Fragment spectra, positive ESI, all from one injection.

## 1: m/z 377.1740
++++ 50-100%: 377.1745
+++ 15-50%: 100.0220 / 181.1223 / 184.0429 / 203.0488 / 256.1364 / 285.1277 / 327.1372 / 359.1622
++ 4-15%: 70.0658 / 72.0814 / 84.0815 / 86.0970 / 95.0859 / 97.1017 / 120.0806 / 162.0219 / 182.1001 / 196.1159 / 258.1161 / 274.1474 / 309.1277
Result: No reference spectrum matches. Ranked ion formulas (unconfirmed): C16H29N2O6S+ (95% of fragment height). Top candidate: [M+H]+ of C16H28N2O6S. Under C16H29N2O6S+: fragments: 327.1372 C15H23N2O4S+, 309.1277 C15H21N2O3S+, 285.1277 C13H21N2O3S+, 274.1474 C13H24NO3S+, 258.1161 C12H20NO3S+, 256.1364 C13H22NO2S+, 196.1159 C11H18NS+, 184.0429 C8H10NO2S+, 182.1001 C10H16NS+, 181.1223 C11H17O2+, 162.0219 C5H8NO3S+, 120.0806 C8H10N+, 100.0220 C4H6NS+, 97.1017 C7H13+, 95.0859 C7H11+, 86.0970 C5H12N+, 84.0815 C5H10N+, 72.0814 C4H10N+, 70.0658 C4H8N+. RT = 3.7 min

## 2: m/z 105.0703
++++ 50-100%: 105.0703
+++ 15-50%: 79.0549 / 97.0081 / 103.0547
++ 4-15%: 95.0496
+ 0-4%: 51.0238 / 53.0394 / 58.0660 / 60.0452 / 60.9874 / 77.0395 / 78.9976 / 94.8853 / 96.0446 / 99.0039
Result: Ion formula C8H9+; adduct and structure open. RT = 3.7 min

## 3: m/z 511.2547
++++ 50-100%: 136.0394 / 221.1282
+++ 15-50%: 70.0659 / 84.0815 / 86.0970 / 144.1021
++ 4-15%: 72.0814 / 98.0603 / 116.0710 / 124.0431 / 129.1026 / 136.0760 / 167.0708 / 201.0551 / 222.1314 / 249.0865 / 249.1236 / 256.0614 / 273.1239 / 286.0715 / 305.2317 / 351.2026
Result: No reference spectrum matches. Ranked ion formulas (unconfirmed): C27H35N4O6+ (93% of fragment height). By mass alone: 144.1021 C7H14NO2+, 136.0760 C8H10NO+, 129.1026 C6H13N2O+, 116.0710 C5H10NO2+, 98.0603 C5H8NO+, 86.0970 C5H12N+, 84.0815 C5H10N+, 72.0814 C4H10N+, 70.0659 C4H8N+. Possible markers: 86.0970 (leucine or isoleucine immonium), 84.0815 (lysine or pipecolate immonium), 70.0659 (proline immonium). RT = 3.4 min

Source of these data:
Organism: Rattus norvegicus
MS platform: Q Exactive
Preparation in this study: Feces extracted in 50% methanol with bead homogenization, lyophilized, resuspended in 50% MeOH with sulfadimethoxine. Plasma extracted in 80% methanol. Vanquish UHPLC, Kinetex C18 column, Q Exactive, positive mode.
Treatment: prebiotic diet (GOS and polydextrose)
Latitude and longitude as deposited: 42.06 N, 87.67 W
Strain: Sprague Dawley
Extract: methanol-water methanol-water (1:1)
Material: feces
Time: time point 1
Method: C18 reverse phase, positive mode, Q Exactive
Dataset: ONR Primary - Stool and Plasma
